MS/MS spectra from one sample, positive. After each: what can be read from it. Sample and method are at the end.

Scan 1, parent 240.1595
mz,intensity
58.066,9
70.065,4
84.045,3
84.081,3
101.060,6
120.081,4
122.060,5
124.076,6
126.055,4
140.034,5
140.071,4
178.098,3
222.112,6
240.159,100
Tentative composition C13H22NO3+. RT = 0.5 min.
Assigned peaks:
  m/z 58.066 C3H8N+
  m/z 70.065 C4H8N+
  m/z 84.045 C4H6NO+
  m/z 84.081 C5H10N+
  m/z 101.060 C5H9O2+
  m/z 120.081 C8H10N+
  m/z 122.060 C7H8NO+
  m/z 124.076 C7H10NO+
  m/z 126.055 C6H8NO2+
  m/z 140.034 C6H6NO3+
  m/z 140.071 C7H10NO2+
  m/z 240.159 precursor

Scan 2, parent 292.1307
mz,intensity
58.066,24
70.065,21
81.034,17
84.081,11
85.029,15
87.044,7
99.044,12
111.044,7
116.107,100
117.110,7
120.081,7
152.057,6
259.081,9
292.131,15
Tentative formulas, best first: C12H23NO5P+, score 0.36. Low-mass fragments fit 120.081 C8H10N+, 116.107 C6H14NO+, 111.044 C6H7O2+, 99.044 C5H7O2+, 87.044 C4H7O2+, 85.029 C4H5O2+, 84.081 C5H10N+, 81.034 C5H5O+, 70.065 C4H8N+, 58.066 C3H8N+. RT = 0.5 min

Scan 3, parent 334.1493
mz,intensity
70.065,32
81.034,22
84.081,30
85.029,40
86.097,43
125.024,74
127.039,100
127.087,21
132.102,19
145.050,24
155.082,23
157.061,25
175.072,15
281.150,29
Tentative composition C14H24NO8+. RT = 0.6 min.
Assigned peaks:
  m/z 70.065 C4H8N+
  m/z 81.034 C5H5O+
  m/z 84.081 C5H10N+
  m/z 85.029 C4H5O2+
  m/z 86.097 C5H12N+
  m/z 125.024 C6H5O3+
  m/z 127.039 C6H7O3+
  m/z 132.102 C6H14NO2+
  m/z 145.050 C6H9O4+

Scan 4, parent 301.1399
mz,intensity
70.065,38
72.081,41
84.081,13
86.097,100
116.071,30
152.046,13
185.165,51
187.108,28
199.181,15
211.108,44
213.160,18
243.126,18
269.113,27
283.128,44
Likely formula C13H20N2O6 ([M+H]+, ion C13H21N2O6+). RT = 0.9 min.
Assigned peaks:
  m/z 70.065 C4H8N+
  m/z 72.081 C4H10N+
  m/z 84.081 C5H10N+
  m/z 86.097 C5H12N+
  m/z 116.071 C5H10NO2+
  m/z 185.165 C10H21N2O+
  m/z 187.108 C8H15N2O3+
  m/z 211.108 C10H15N2O3+
  m/z 213.160 C11H21N2O2+
  m/z 269.113 C12H17N2O5+

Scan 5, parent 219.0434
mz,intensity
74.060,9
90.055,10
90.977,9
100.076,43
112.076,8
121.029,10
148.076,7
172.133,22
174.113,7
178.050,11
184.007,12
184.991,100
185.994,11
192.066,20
Tentative composition C7H11N2O4S+. RT = 1.0 min

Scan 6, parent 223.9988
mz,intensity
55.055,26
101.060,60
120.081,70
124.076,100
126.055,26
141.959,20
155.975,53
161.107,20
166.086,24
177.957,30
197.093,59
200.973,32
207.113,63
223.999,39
Losses from the precursor: C2H6O to 177.957. RT = 1.0 min

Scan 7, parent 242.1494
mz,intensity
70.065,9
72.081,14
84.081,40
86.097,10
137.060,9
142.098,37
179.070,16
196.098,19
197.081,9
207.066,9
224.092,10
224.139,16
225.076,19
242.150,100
Ion formula C11H20N3O3+; adduct and structure open. A better scan would help confirm this. RT = 1.1 min.
Assigned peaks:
  m/z 70.065 C4H8N+
  m/z 72.081 C4H10N+
  m/z 84.081 C5H10N+
  m/z 86.097 C5H12N+
  m/z 137.060 C8H9O2+
  m/z 142.098 C6H12N3O+
  m/z 196.098 C10H14NO3+
  m/z 224.139 C11H18N3O2+
  m/z 242.150 precursor

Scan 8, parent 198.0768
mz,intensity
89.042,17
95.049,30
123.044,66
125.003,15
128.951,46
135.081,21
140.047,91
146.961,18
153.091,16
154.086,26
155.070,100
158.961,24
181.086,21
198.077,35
Tentative composition C9H12NO4+. May be an in-source fragment. RT = 1.1 min.
Assigned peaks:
  m/z 95.049 C6H7O+
  m/z 123.044 C7H7O2+
  m/z 140.047 C7H8O3+•
  m/z 154.086 C8H12NO2+
  m/z 155.070 C8H11O3+
  m/z 198.077 precursor

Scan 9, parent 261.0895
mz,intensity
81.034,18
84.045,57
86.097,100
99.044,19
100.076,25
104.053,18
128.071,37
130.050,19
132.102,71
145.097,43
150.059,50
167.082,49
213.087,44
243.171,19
Likely formula C10H16N2O4S ([M+H]+, ion C10H17N2O4S+). RT = 1.1 min.
Possible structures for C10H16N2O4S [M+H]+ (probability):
  PyroGlu-Met, CSCCC(NC(=O)C1CCC(=O)N1)C(=O)O 0.15
  none of these 0.85
Assigned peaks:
  m/z 81.034 C5H5O+
  m/z 84.045 C4H6NO+
  m/z 86.097 C5H12N+
  m/z 99.044 C5H7O2+
  m/z 100.076 C5H10NO+
  m/z 104.053 C4H10NS+
  m/z 128.071 C6H10NO2+
  m/z 130.050 C5H8NO3+
  m/z 132.102 C6H14NO2+
  m/z 145.097 C6H13N2O2+
  m/z 150.059 C5H12NO2S+
  m/z 167.082 C8H11N2O2+
  m/z 213.087 C9H13N2O4+

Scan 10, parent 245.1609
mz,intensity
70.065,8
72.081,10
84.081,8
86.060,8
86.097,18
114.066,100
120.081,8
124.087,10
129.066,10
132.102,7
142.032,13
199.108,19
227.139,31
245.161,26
Tentative composition C10H21N4O3+. RT = 1.2 min.
Assigned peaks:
  m/z 70.065 C4H8N+
  m/z 72.081 C4H10N+
  m/z 84.081 C5H10N+
  m/z 86.060 C4H8NO+
  m/z 86.097 C5H12N+
  m/z 114.066 C4H8N3O+
  m/z 120.081 C8H10N+
  m/z 124.087 C6H10N3+
  m/z 129.066 C5H9N2O2+
  m/z 132.102 C6H14NO2+
  m/z 199.108 C9H15N2O3+
  m/z 245.161 precursor

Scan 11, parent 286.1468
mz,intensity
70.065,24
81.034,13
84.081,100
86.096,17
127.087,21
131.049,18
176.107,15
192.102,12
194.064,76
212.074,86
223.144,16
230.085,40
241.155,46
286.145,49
Likely formula C14H23NO3S ([M+H]+, ion C14H24NO3S+). A better scan would help confirm this. RT = 1.2 min.
Assigned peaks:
  m/z 70.065 C4H8N+
  m/z 81.034 C5H5O+
  m/z 84.081 C5H10N+
  m/z 86.096 C5H12N+
  m/z 131.049 C9H7O+
  m/z 176.107 C11H14NO+
  m/z 192.102 C11H14NO2+
  m/z 212.074 C10H14NO2S+
  m/z 230.085 C10H16NO3S+
  m/z 286.145 precursor

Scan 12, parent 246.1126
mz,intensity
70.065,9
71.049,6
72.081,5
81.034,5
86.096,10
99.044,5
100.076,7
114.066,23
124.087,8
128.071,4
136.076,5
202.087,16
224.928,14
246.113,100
Low-mass fragments fit 136.076 C8H10NO+, 128.071 C6H10NO2+, 124.087 C6H10N3+, 114.066 C4H8N3O+, 100.076 C5H10NO+, 99.044 C5H7O2+, 81.034 C5H5O+, 72.081 C4H10N+, 71.049 C4H7O+, 70.065 C4H8N+. RT = 1.2 min

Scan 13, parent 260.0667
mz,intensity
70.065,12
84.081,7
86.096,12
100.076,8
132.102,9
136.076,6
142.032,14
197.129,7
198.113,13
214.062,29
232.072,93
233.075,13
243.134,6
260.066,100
Likely formula C12H9N3O4 ([M+H]+, ion C12H10N3O4+). RT = 1.4 min.
Assigned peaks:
  m/z 214.062 C11H8N3O2+
  m/z 232.072 C11H10N3O3+
  m/z 260.066 precursor

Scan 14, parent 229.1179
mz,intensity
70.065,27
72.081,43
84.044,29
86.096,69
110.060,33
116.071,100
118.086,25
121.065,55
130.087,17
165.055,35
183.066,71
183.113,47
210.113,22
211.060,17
Likely formula C10H16N2O4 ([M+H]+, ion C10H17N2O4+). RT = 1.6 min.
Assigned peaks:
  m/z 70.065 C4H8N+
  m/z 72.081 C4H10N+
  m/z 84.044 C4H6NO+
  m/z 86.096 C5H12N+
  m/z 110.060 C6H8NO+
  m/z 116.071 C5H10NO2+
  m/z 118.086 C5H12NO2+
  m/z 121.065 C8H9O+
  m/z 130.087 C6H12NO2+
  m/z 165.055 C9H9O3+
  m/z 183.066 C9H11O4+
  m/z 183.113 C9H15N2O2+

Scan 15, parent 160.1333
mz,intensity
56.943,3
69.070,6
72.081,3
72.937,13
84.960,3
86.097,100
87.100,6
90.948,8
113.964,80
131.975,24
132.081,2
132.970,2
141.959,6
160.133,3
Ion formula C8H18NO2+; adduct and structure open. Some main peaks are unassigned, so the spectrum may be mixed. RT = 1.9 min

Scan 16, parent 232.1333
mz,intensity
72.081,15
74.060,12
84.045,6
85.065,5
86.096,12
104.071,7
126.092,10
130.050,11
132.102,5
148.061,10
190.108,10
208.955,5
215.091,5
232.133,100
Likely formula C14H17NO2 ([M+H]+, ion C14H18NO2+). RT = 2.0 min.
Possible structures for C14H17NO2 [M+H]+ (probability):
  Indeloxazine, C1=Cc2cccc(OCC3CNCCO3)c2C1 0.36
  CN(C)CCOc1ccc2cc(O)ccc2c1 (in silico) 0.03
  none of these 0.61
Assigned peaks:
  m/z 72.081 C4H10N+
  m/z 74.060 C3H8NO+
  m/z 84.045 C4H6NO+
  m/z 85.065 C5H9O+
  m/z 86.096 C5H12N+
  m/z 104.071 C4H10NO2+
  m/z 126.092 C7H12NO+
  m/z 132.102 C6H14NO2+
  m/z 232.133 precursor

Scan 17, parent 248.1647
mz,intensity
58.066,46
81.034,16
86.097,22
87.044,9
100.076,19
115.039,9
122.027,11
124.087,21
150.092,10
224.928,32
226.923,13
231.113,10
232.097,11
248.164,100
Ion formula C15H22NO2+; adduct and structure open. RT = 2.0 min

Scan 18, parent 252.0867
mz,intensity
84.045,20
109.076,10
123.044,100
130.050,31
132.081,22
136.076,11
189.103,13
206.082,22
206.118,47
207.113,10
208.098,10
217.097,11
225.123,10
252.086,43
Tentative composition C12H14NO5+. RT = 2.0 min.
Assigned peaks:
  m/z 84.045 C4H6NO+
  m/z 123.044 C7H7O2+
  m/z 130.050 C5H8NO3+
  m/z 132.081 C9H10N+
  m/z 136.076 C8H10NO+
  m/z 206.082 C11H12NO3+
  m/z 208.098 C11H14NO3+
  m/z 252.086 precursor

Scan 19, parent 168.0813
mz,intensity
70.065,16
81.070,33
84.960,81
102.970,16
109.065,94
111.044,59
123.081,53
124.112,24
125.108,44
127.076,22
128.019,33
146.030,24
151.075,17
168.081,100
No confident match or formula. RT = 2.1 min

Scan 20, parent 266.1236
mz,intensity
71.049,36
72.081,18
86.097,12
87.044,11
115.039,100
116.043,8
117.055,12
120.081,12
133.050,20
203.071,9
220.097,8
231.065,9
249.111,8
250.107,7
Tentative composition C10H20NO7+. RT = 2.2 min.
Assigned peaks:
  m/z 71.049 C4H7O+
  m/z 87.044 C4H7O2+
  m/z 115.039 C5H7O3+
  m/z 117.055 C5H9O3+
  m/z 133.050 C5H9O4+

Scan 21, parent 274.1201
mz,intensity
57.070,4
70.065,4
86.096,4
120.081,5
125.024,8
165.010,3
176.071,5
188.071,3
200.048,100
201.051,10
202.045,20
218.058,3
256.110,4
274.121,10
Tentative composition C13H21ClNO3+. RT = 2.2 min.
Possible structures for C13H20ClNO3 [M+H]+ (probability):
  CC(C)(C)NCC(O)c1cc(Cl)c(O)c(CO)c1 0.09
  CC(C)(C)NCC(O)c1ccc(O)c(CO)c1Cl 0.03
  none of these 0.88
Assigned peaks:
  m/z 70.065 C4H8N+
  m/z 86.096 C5H12N+
  m/z 120.081 C8H10N+
  m/z 125.024 C6H5O3+
  m/z 200.048 C9H11ClNO2+
  m/z 274.121 precursor

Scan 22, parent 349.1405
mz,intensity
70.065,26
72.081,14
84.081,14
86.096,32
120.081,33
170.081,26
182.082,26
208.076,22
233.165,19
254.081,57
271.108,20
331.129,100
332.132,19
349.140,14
Tentative composition C17H21N2O6+. A better scan would help confirm this. RT = 2.4 min.
Assigned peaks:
  m/z 70.065 C4H8N+
  m/z 72.081 C4H10N+
  m/z 84.081 C5H10N+
  m/z 86.096 C5H12N+
  m/z 120.081 C8H10N+
  m/z 170.081 C8H12NO3+
  m/z 182.082 C9H12NO3+
  m/z 208.076 C14H10NO+
  m/z 233.165 C14H21N2O+
  m/z 254.081 C15H12NO3+
  m/z 271.108 C15H15N2O3+
  m/z 331.129 C17H19N2O5+
  m/z 349.140 precursor

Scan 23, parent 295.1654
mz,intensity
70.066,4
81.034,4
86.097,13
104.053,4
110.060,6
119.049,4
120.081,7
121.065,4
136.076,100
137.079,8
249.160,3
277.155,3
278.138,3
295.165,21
Likely H-Tyr-Ile-OH, CCC(C)C(NC(=O)C(N)Cc1ccc(O)cc1)C(=O)O or a close isomer (C15H22N2O4, [M+H]+). Class: Carboxylic acids and derivatives. RT = 2.4 min.
Possible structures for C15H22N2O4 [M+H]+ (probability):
  H-Tyr-Ile-OH, CCC(C)C(NC(=O)C(N)Cc1ccc(O)cc1)C(=O)O 0.16
  H-Tyr-Leu-OH, CC(C)CC(NC(=O)C(N)Cc1ccc(O)cc1)C(=O)O 0.09
  none of these 0.75
Assigned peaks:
  m/z 70.066 C4H8N+
  m/z 81.034 C5H5O+
  m/z 86.097 C5H12N+
  m/z 110.060 C6H8NO+
  m/z 120.081 C8H10N+
  m/z 136.076 C8H10NO+
  m/z 295.165 precursor

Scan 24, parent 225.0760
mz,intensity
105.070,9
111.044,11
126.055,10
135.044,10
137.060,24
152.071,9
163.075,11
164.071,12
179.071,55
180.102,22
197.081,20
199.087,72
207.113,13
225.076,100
Losses from the precursor: CO to 197.081, CH2O2 to 179.071. Low-mass fragments fit 152.071 C8H10NO2+, 137.060 C8H9O2+, 111.044 C6H7O2+, 105.070 C8H9+. RT = 2.4 min

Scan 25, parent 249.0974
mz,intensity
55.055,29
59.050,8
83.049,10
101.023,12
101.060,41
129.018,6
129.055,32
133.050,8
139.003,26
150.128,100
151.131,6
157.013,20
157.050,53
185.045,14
Likely formula C10H16O7 ([M+H]+, ion C10H17O7+). RT = 2.7 min.
Assigned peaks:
  m/z 55.055 C4H7+
  m/z 59.050 C3H7O+
  m/z 83.049 C5H7O+
  m/z 101.023 C4H5O3+
  m/z 101.060 C5H9O2+
  m/z 129.018 C5H5O4+
  m/z 129.055 C6H9O3+
  m/z 133.050 C5H9O4+
  m/z 157.050 C7H9O4+
  m/z 185.045 C8H9O5+

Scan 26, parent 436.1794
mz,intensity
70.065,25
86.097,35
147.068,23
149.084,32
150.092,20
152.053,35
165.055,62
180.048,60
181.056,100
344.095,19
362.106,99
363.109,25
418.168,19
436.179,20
Tentative composition C22H30NO6S+. RT = 2.8 min.
Assigned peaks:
  m/z 70.065 C4H8N+
  m/z 86.097 C5H12N+
  m/z 147.068 C9H9NO+•
  m/z 149.084 C9H11NO+•
  m/z 150.092 C9H12NO+
  m/z 152.053 C8H10NS+
  m/z 165.055 C9H9O3+
  m/z 180.048 C9H10NOS+
  m/z 181.056 C9H11NOS+•
  m/z 362.106 C18H20NO5S+
  m/z 418.168 C22H28NO5S+
  m/z 436.179 precursor

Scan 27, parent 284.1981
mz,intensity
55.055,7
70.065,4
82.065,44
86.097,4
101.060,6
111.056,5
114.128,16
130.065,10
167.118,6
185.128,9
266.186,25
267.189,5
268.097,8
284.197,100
Tentative composition C14H26N3O3+. RT = 2.8 min.
Assigned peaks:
  m/z 55.055 C4H7+
  m/z 70.065 C4H8N+
  m/z 82.065 C5H8N+
  m/z 86.097 C5H12N+
  m/z 101.060 C5H9O2+
  m/z 111.056 C5H7N2O+
  m/z 114.128 C7H16N+
  m/z 130.065 C9H8N+
  m/z 167.118 C9H15N2O+
  m/z 185.128 C9H17N2O2+
  m/z 266.186 C14H24N3O2+
  m/z 284.197 precursor

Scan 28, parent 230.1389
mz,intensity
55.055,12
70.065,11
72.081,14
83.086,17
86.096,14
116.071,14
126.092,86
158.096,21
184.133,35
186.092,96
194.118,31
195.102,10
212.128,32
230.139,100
Likely formula C11H19NO4 ([M+H]+, ion C11H20NO4+). RT = 2.8 min.
Assigned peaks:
  m/z 55.055 C4H7+
  m/z 70.065 C4H8N+
  m/z 72.081 C4H10N+
  m/z 83.086 C6H11+
  m/z 86.096 C5H12N+
  m/z 116.071 C5H10NO2+
  m/z 126.092 C7H12NO+
  m/z 158.096 C11H12N+
  m/z 184.133 C10H18NO2+
  m/z 194.118 C11H16NO2+
  m/z 195.102 C11H15O3+
  m/z 212.128 C11H18NO3+
  m/z 230.139 precursor

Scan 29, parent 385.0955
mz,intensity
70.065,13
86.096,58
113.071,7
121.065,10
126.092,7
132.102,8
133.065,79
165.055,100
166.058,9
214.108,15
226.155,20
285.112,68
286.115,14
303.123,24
Low-mass fragments fit 132.102 C6H14NO2+, 126.092 C7H12NO+, 121.065 C8H9O+, 113.071 C5H9N2O+, 86.096 C5H12N+, 70.065 C4H8N+. RT = 2.8 min
